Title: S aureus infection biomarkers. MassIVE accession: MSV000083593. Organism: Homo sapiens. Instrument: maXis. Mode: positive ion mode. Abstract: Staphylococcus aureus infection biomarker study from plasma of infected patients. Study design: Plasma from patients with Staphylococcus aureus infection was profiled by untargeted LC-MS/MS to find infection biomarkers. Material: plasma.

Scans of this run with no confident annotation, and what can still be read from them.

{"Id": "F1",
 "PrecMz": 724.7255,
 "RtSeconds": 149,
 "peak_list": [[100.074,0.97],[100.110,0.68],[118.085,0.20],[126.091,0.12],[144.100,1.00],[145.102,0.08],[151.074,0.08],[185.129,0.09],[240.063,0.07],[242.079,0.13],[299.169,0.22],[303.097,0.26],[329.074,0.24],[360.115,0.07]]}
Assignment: By mass alone: 118.085 C5H12NO2+, 100.110 C6H14N+. Formula: undetermined. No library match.

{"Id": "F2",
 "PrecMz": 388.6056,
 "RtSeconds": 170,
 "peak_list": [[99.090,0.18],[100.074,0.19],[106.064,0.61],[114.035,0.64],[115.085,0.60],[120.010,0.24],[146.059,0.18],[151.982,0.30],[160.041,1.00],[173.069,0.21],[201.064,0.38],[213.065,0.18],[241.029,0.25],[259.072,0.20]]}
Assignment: By mass alone: 115.085 C5H11N2O+, 99.090 C5H11N2+. Formula: undetermined. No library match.

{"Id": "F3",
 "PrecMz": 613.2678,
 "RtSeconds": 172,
 "peak_list": [[437.162,0.04,"C16H30NaO12+ (C8H16O4 lost)"],[437.233,1.00,"C18H38NaO10+ (C6H8O6 lost)"],[438.240,0.18],[439.243,0.04],[613.271,0.12]]}
Assignment: Best ion formula, uncertain: C24H46NaO16+. Another ion of the same compound would help confirm this.

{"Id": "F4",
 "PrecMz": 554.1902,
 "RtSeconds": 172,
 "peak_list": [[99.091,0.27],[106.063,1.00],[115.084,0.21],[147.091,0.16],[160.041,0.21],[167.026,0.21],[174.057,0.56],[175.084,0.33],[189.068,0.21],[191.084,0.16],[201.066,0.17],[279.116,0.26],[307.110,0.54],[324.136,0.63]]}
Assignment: By mass alone: 115.084 C5H11N2O+, 99.091 C5H11N2+. Formula: undetermined. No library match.

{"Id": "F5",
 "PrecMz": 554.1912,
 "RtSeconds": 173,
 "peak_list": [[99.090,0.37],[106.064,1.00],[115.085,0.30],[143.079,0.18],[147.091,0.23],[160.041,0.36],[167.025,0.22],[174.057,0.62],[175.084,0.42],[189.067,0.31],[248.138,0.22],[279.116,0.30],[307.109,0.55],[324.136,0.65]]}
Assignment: By mass alone: 115.085 C5H11N2O+, 99.090 C5H11N2+. Formula: undetermined. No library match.

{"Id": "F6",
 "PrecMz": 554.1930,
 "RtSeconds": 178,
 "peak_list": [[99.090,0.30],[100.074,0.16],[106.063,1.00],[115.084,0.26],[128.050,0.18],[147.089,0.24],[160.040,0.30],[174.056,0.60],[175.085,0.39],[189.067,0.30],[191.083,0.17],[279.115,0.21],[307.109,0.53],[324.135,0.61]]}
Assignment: By mass alone: 115.084 C5H11N2O+, 99.090 C5H11N2+. Formula: undetermined. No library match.

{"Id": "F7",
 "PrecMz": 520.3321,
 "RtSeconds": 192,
 "peak_list": [[87.043,0.06,"C4H7O2+"],[89.056,0.23],[103.037,0.33,"C4H7O3+"],[131.073,0.06],[133.083,1.00,"C6H13O3+ (*CCOCCOCCO)"],[175.094,0.11,"C8H15O4+"],[177.109,0.19],[217.049,0.05,"C12H9O4+"],[219.115,0.06,"C17H15+"],[221.140,0.05],[229.070,0.07,"C10H13O6+"],[325.085,0.06],[345.145,0.06],[503.310,0.13]]}
Assignment: [M+NH4]+ of C22H46O12, probably undecaethylene glycol, OCCOCCOCCOCCOCCOCCOCCOCCOCCOCCOCCO. Class: Organooxygen compounds.
Ranked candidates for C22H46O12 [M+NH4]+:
- undecaethylene glycol, OCCOCCOCCOCCOCCOCCOCCOCCOCCOCCOCCO 87%
- none of these 13%

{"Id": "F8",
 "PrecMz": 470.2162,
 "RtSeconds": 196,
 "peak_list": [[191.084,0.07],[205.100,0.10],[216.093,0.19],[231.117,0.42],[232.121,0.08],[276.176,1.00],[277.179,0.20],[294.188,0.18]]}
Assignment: Ion formula C26H32NO7+; adduct and structure open.

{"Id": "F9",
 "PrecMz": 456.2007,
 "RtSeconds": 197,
 "peak_list": [[153.067,0.04,"C12H9+"],[191.084,0.25,"C15H11+"],[203.083,0.05,"C16H11+"],[205.101,0.12,"C16H13+"],[215.084,0.13,"C17H11+"],[216.091,0.52],[217.096,0.10],[229.100,0.07,"C18H13+"],[231.072,0.04],[231.116,0.99,"C18H15+"],[232.118,0.19],[262.157,1.00,"C19H20N+ (C6H10O7 lost)"],[263.162,0.24],[280.173,0.05]]}
Assignment: Tentatively CNCCC=C1c2ccccc2CC(OC2OC(C(=O)O)C(O)C(O)C2O)c2ccccc21 or a related isomer (C25H29NO7, [M+H]+). Class: Organooxygen compounds.
Ranked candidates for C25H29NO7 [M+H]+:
- CNCCC=C1c2ccccc2CC(OC2OC(C(=O)O)C(O)C(O)C2O)c2ccccc21 67%
- CN(CCC=C1c2ccccc2CC(O)c2ccccc21)C1OC(C(=O)O)C(O)C(O)C1O 14%
- none of these 19%

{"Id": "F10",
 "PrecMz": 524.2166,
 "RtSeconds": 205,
 "peak_list": [[106.064,1.00,"C7H8N+"],[115.088,0.27],[143.079,0.31,"C6H11N2O2+"],[160.040,0.34],[173.062,0.21,"C8H13O2S+"],[178.084,0.27,"C10H12NO2+"],[201.064,0.32],[206.081,0.38],[217.066,0.15],[223.107,0.15],[233.094,0.14],[248.137,0.19,"C13H18N3O2+"],[259.072,0.34],[333.089,0.51]]}
Assignment: Best ion formula, uncertain: C23H34N5O7S+.

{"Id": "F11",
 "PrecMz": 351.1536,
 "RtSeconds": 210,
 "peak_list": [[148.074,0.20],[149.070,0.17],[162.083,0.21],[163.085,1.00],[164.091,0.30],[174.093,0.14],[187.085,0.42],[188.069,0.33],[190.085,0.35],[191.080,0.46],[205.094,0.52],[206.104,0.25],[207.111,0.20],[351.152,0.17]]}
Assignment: Losses from the precursor: C6H10O4 to 205.094, C8H13NO5 to 148.074. Candidate ion formulas, none certain: C17H23N2O6+, score 0.77. The first would be C17H22N2O6 as [M+H]+. Assuming C17H23N2O6+: main product ions: 207.111 C11H15N2O2+, 205.094 C11H13N2O2+, 191.080 C10H11N2O2+, 190.085 C11H12NO2+, 188.069 C11H10NO2+, 187.085 C11H11N2O+, 164.091 C6H14NO4+, 163.085 C9H11N2O+, 149.070 C8H9N2O+, 148.074 C9H10NO+. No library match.

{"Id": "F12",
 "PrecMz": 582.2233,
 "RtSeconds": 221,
 "peak_list": [[99.089,0.29,"C5H11N2+"],[106.063,1.00,"C7H8N+"],[107.066,0.25],[160.040,0.38],[192.102,0.32,"C11H14NO2+"],[201.066,0.36],[220.094,0.25,"C12H14NO3+"],[237.125,0.29],[259.071,0.34],[265.109,0.40],[283.121,0.93],[284.123,0.24],[299.138,0.54],[333.090,0.68]]}
Assignment: Ion C25H36N5O9S+, likely [M+H]+ of C25H35N5O9S; structure open.
Ranked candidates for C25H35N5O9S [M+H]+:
- CCOC(=O)C(NC(=O)C(NC(=O)NCCN(CC)C(=O)C(=O)O)c1ccccc1)C1NC(C(=O)O)C(C)(C)S1 (in silico) 15%
- none of these 85%

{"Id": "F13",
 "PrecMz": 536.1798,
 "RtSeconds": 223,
 "peak_list": [[115.049,0.05,"C4H7N2O2+"],[128.051,0.14,"C6H10NS+"],[132.043,0.08,"C8H6NO+"],[132.079,0.06,"C9H10N+"],[143.080,1.00,"C6H11N2O2+"],[144.084,0.07],[147.091,0.05,"C9H11N2+"],[160.042,0.28,"C6H10NO2S+"],[174.057,0.25,"C7H12NO2S+"],[201.064,0.05],[218.091,0.09,"C11H12N3O2+"],[304.111,0.07],[333.090,0.05],[350.116,0.16]]}
Assignment: Tentatively CCN1CCN(C(=O)NC(C(=O)NC(C(=O)O)C2NC(C(=O)O)C(C)(C)S2)c2ccccc2)C(=O)C1=O or a related isomer (C23H29N5O8S, [M+H]+). Class: Carboxylic acids and derivatives.
Ranked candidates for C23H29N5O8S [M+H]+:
- CCN1CCN(C(=O)NC(C(=O)NC(C(=O)O)C2NC(C(=O)O)C(C)(C)S2)c2ccccc2)C(=O)C1=O 69%
- none of these 31%

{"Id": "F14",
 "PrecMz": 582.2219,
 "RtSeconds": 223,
 "peak_list": [[106.064,1.00,"C7H8N+"],[115.084,0.38],[143.081,0.30,"C6H11N2O2+"],[160.042,0.69,"C6H10NO2S+"],[173.070,0.26,"C10H9N2O+"],[192.101,0.43,"C11H14NO2+"],[201.066,0.43],[220.098,0.27,"C9H18NO3S+"],[248.141,0.25],[259.070,0.39],[265.108,0.24],[283.121,0.46],[333.089,0.84],[379.129,0.26]]}
Assignment: Ion C25H36N5O9S+, likely [M+H]+ of C25H35N5O9S; structure open.
Ranked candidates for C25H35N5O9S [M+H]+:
- CCOC(=O)C(NC(=O)C(NC(=O)NCCN(CC)C(=O)C(=O)O)c1ccccc1)C1NC(C(=O)O)C(C)(C)S1 (in silico) 15%
- none of these 85%

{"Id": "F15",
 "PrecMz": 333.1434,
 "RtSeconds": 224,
 "peak_list": [[136.075,0.39,"C8H10NO+ (C9H11NO4 lost)"],[148.074,0.78,"C9H10NO+ (C8H11NO4 lost)"],[160.073,0.39,"C10H10NO+ (C7H11NO4 lost)"],[162.089,0.35,"C10H12NO+ (C7H9NO4 lost)"],[173.078,0.30,"C8H13O4+ (C9H8N2O lost)"],[174.090,1.00,"C11H12NO+ (C6H9NO4 lost)"],[189.100,0.36,"C11H13N2O+ (C6H8O4 lost)"],[190.083,0.44,"C11H12NO2+ (C6H9NO3 lost)"],[191.080,0.85,"C10H11N2O2+ (C7H10O3 lost)"],[203.080,0.41,"C11H11N2O2+ (C6H10O3 lost)"],[215.117,0.51,"C13H15N2O+ (C4H6O4 lost)"],[218.080,0.43,"C12H12NO3+ (C5H9NO2 lost)"],[239.082,0.36,"C14H11N2O2+ (C3H10O3 lost)"],[243.110,0.30,"C14H15N2O2+ (C3H6O3 lost)"]]}
Assignment: Best ion formula, uncertain: C17H21N2O5+.

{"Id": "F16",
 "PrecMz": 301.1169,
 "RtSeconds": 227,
 "peak_list": [[182.094,0.19,"C13H12N+ (C3H5NO4 lost)"],[199.123,0.33,"C13H15N2+ (C3H2O4 lost)"],[210.089,0.22,"C14H12NO+ (C2H5NO3 lost)"],[211.085,0.31,"C13H11N2O+ (C3H6O3 lost)"],[212.097,0.40],[213.099,0.24,"C13H13N2O+ (C3H4O3 lost)"],[227.081,0.40,"C13H11N2O2+ (C3H6O2 lost)"],[227.116,1.00,"C14H15N2O+ (C2H2O3 lost)"],[228.120,0.23],[239.082,0.23],[240.089,0.39],[241.095,0.27,"C14H13N2O2+ (C2H4O2 lost)"],[255.112,0.92,"C15H15N2O2+ (CH2O2 lost)"],[256.115,0.20]]}
Assignment: Ion C16H17N2O4+, likely [M+H]+ of C16H16N2O4; structure open.

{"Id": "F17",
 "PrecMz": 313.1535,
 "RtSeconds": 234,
 "peak_list": [[197.106,0.23,"C13H13N2+ (C5H8O3 lost)"],[211.122,0.40,"C14H15N2+ (C4H6O3 lost)"],[212.130,0.22],[224.094,0.25],[225.101,0.50,"C14H13N2O+ (C4H8O2 lost)"],[226.109,0.28],[239.116,1.00,"C15H15N2O+ (C3H6O2 lost)"],[240.121,0.38],[241.100,0.18],[241.133,0.35,"C15H17N2O+ (C3H4O2 lost)"],[253.131,0.25,"C16H17N2O+ (C2H4O2 lost)"],[254.139,0.31],[271.142,0.28,"C16H19N2O2+ (C2H2O lost)"],[313.154,0.58,"C18H21N2O3+ (precursor)"]]}
Assignment: Ion C18H21N2O3+, likely [M+H]+ of C18H20N2O3; structure open.

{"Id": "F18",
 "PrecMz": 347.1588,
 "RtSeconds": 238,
 "peak_list": [[146.092,0.05],[174.090,0.10,"C11H12NO+ (C7H11NO4 lost)"],[187.119,0.10],[215.116,1.00,"C13H15N2O+ (C5H8O4 lost)"],[216.120,0.13],[241.133,0.06,"C15H17N2O+ (C3H6O4 lost)"],[255.116,0.05],[269.123,0.08]]}
Assignment: Ion C18H23N2O5+, likely [M+H]+ of C18H22N2O5; structure open.

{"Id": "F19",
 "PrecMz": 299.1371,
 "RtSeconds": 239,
 "peak_list": [[181.063,0.37,"C13H9O+ (C4H10N2O2 lost)"],[182.069,0.48],[197.106,0.31,"C13H13N2+ (C4H6O3 lost)"],[211.088,0.25],[211.122,0.60,"C14H15N2+ (C3H4O3 lost)"],[212.099,0.24],[212.128,0.61],[217.041,0.29],[225.101,1.00,"C14H13N2O+ (C3H6O2 lost)"],[226.108,0.28],[239.118,0.60,"C15H15N2O+ (C2H4O2 lost)"],[240.123,0.27],[271.141,0.50,"C16H19N2O2+ (CO lost)"],[299.137,0.54,"C17H19N2O3+ (precursor)"]]}
Assignment: Best ion formula, uncertain: C17H19N2O3+.

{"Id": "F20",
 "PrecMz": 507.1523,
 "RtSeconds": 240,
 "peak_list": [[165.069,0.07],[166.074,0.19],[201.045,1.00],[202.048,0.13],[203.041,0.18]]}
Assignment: Candidate ion formulas, none certain: C22H27N4O8S+, score 0.11. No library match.

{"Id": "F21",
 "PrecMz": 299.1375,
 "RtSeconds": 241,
 "peak_list": [[109.043,0.58],[211.084,0.29,"C13H11N2O+ (C4H8O2 lost)"],[211.119,0.42,"C14H15N2+ (C3H4O3 lost)"],[212.129,0.33],[225.101,0.84,"C14H13N2O+ (C3H6O2 lost)"],[226.107,0.64],[227.073,0.21],[234.070,0.29],[239.114,0.48,"C15H15N2O+ (C2H4O2 lost)"],[240.121,0.26],[247.077,0.31],[262.101,0.39],[271.143,0.33,"C16H19N2O2+ (CO lost)"],[299.137,1.00,"C17H19N2O3+ (precursor)"]]}
Assignment: Best ion formula, uncertain: C17H19N2O3+.

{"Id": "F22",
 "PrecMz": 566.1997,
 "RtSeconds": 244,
 "peak_list": [[141.068,0.05,"C11H9+"],[169.063,0.15,"C12H9O+"],[187.074,1.00,"C12H11O2+"],[188.077,0.12]]}
Assignment: Best ion formula, uncertain: C30H32NO10+. Another ion of the same compound would help confirm this.

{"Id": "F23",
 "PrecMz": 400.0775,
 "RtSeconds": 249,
 "peak_list": [[92.047,0.50,"C6H6N+"],[122.058,0.50,"C7H8NO+"],[138.053,0.69,"C7H8NO2+ (*c1nccc(OC)c1OC)"],[140.067,0.14],[152.069,1.00,"C8H10NO2+ (*Cc1nccc(OC)c1OC)"],[168.064,0.66],[185.050,0.66],[198.058,0.18],[274.078,0.15],[303.078,0.32],[304.085,0.19,"C15H12F2N3O2+ (CH4O3S lost)"],[321.090,0.18],[336.113,0.41,"C16H16F2N3O3+ (O2S lost)"],[400.075,0.16,"C16H16F2N3O5S+ (precursor)"]]}
Assignment: [M+H]+ of C16H15F2N3O5S, probably COc1ccnc(CS(=O)(=O)c2nc3ccc(OC(F)F)cc3[nH]2)c1OC. Class: Benzimidazoles.
Ranked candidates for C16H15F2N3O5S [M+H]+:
- COc1ccnc(CS(=O)(=O)c2nc3ccc(OC(F)F)cc3[nH]2)c1OC 80%
- none of these 20%

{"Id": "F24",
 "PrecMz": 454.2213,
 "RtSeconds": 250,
 "peak_list": [[91.053,0.08,"C7H7+ benzyl/tropylium"],[105.068,0.16,"C8H9+"],[117.068,0.20,"C9H9+"],[155.084,0.11,"C12H11+"],[178.076,0.06],[179.084,0.08,"C14H11+"],[191.084,0.29,"C15H11+"],[192.088,0.05],[205.099,0.12,"C16H13+ (*C=C1c2ccccc2CCc2ccccc21)"],[218.108,0.16],[233.131,1.00,"C18H17+ (*CCC=C1c2ccccc2CCc2ccccc21)"],[234.135,0.21],[278.189,0.75,"C20H24N+ (C6H8O6 lost)"],[279.193,0.15]]}
Assignment: [M+H]+ of C26H31NO6, probably C[N+](C)(CCC=C1c2ccccc2CCc2ccccc21)C1OC(C(=O)[O-])C(O)C(O)C1O.
Ranked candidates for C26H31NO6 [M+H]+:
- C[N+](C)(CCC=C1c2ccccc2CCc2ccccc21)C1OC(C(=O)[O-])C(O)C(O)C1O 76%
- none of these 24%

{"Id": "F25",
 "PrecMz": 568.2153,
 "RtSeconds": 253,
 "peak_list": [[128.061,0.18],[143.084,1.00,"C11H11+"],[144.088,0.10],[165.055,0.08,"C6H10FO4+"],[171.078,0.48,"C12H11O+"],[178.083,0.08],[184.092,0.13],[187.073,0.20],[204.097,0.59,"C10H13F3N+"],[230.116,0.09],[338.064,0.07],[352.124,0.13],[392.182,0.10],[568.210,0.09,"C28H33F3NO8+ (precursor)"]]}
Assignment: [M+H]+ of C28H32F3NO8; probably CC(NCCCc1cccc(C(F)(F)F)c1)C1=CC(O)C(OC2OC(C(=O)O)C(O)C(O)C2O)c2ccccc21 or a near isomer. Class: Organooxygen compounds.
Ranked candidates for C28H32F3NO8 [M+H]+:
- CC(NCCCc1cccc(C(F)(F)F)c1)C1=CC(O)C(OC2OC(C(=O)O)C(O)C(O)C2O)c2ccccc21 73%
- none of these 27%

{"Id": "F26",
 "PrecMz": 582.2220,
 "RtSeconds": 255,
 "peak_list": [[106.063,1.00,"C7H8N+"],[158.079,0.26,"C7H12NO3+"],[160.041,0.24,"C6H10NO2S+"],[173.069,0.11,"C10H9N2O+"],[175.106,0.10,"C7H15N2O3+"],[178.084,0.24,"C10H12NO2+"],[201.085,0.64,"C8H13N2O4+"],[206.079,0.20,"C11H12NO3+"],[223.107,0.19,"C11H15N2O3+"],[233.091,0.10,"C12H13N2O3+"],[259.070,0.24],[283.121,0.23],[306.143,0.22],[333.089,0.46]]}
Assignment: Best ion formula, uncertain: C25H36N5O9S+.

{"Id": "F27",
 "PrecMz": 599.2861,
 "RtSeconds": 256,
 "peak_list": [[227.117,0.11,"C14H15N2O+"],[267.111,0.19,"C16H15N2O2+"],[282.110,0.18,"C17H16NO3+"],[285.122,0.64,"C16H17N2O3+"],[286.127,0.10],[299.137,0.34,"C17H19N2O3+"],[300.143,0.14],[301.153,0.34],[313.153,1.00],[314.158,0.28],[315.166,0.12],[582.259,0.27,"C34H36N3O6+ (NH3 lost)"],[583.264,0.13],[599.287,0.19,"C34H39N4O6+ (precursor)"]]}
Assignment: Tentatively C=CC1=C(C)C(=Cc2[nH]c(Cc3[nH]c(C=C4NC(=O)C(C)=C4C=C)c(C)c3CCC(=O)O)c(CCC(=O)OC)c2C)NC1=O or a related isomer (C34H38N4O6, [M+H]+). Class: Tetrapyrroles and derivatives.
Ranked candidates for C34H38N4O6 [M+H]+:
- C=CC1=C(C)C(=Cc2[nH]c(Cc3[nH]c(C=C4NC(=O)C(C)=C4C=C)c(C)c3CCC(=O)O)c(CCC(=O)OC)c2C)NC1=O 6%
- C=CC1=C(C)C(=O)NC1=Cc1[nH]c(Cc2[nH]c(C=C3NC(=O)C(C)=C3C=C)c(C)c2CCC(=O)OC)c(CCC(=O)O)c1C 4%
- none of these 90%

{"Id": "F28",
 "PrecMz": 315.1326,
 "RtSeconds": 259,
 "peak_list": [[182.094,0.13,"C13H12N+ (C4H7NO4 lost)"],[199.120,0.23,"C13H15N2+ (C4H4O4 lost)"],[210.090,0.33,"C14H12NO+ (C3H7NO3 lost)"],[211.090,0.18],[212.092,0.29],[213.101,0.19,"C13H13N2O+ (C4H6O3 lost)"],[227.082,0.26],[227.117,0.74,"C14H15N2O+ (C3H4O3 lost)"],[239.081,0.14,"C14H11N2O2+ (C3H8O2 lost)"],[240.088,0.36],[241.095,0.32,"C14H13N2O2+ (C3H6O2 lost)"],[255.112,1.00,"C15H15N2O2+ (C2H4O2 lost)"],[256.117,0.17],[299.137,0.12]]}
Assignment: Ion C17H19N2O4+, likely [M+H]+ of C17H18N2O4; structure open.

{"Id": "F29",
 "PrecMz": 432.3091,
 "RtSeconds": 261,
 "peak_list": [[133.099,0.45,"C10H13+"],[145.098,0.50],[147.114,0.70],[149.131,0.45,"C11H17+"],[158.080,0.45,"C7H12NO3+"],[159.113,0.57],[161.129,0.52],[173.129,0.53,"C13H17+"],[175.147,0.50,"C13H19+"],[201.160,0.44],[213.164,0.50,"C16H21+"],[227.177,0.50,"C17H23+"],[321.256,1.00,"C24H33+ (C2H9NO4 lost)"],[339.268,0.74,"C24H35O+ (C2H7NO3 lost)"]]}
Assignment: [M+H-H2O]+ of C26H43NO5; probably Glycoursodeoxycholic acid, CC(CCC(=O)NCC(=O)O)C1CCC2C3C(O)CC4CC(O)CCC4(C)C3CCC12C or a near isomer. Class: Steroids and steroid derivatives.
Ranked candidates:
- Glycoursodeoxycholic acid, CC(CCC(=O)NCC(=O)O)C1CCC2C3C(O)CC4CC(O)CCC4(C)C3CCC12C as [M+H-H2O]+ 9%
- CC(CCC(=O)NCC(=O)O)C1CCC2C3CC=C4CC(O)CCC4(C)C3CCC12C as [M+H]+ 6%
- Glycohyodeoxycholic acid, CC(CCC(=O)NCC(=O)O)C1CCC2C3CC(O)C4CC(O)CCC4(C)C3CCC12C as [M+H-H2O]+ 4%
- none of these 81%
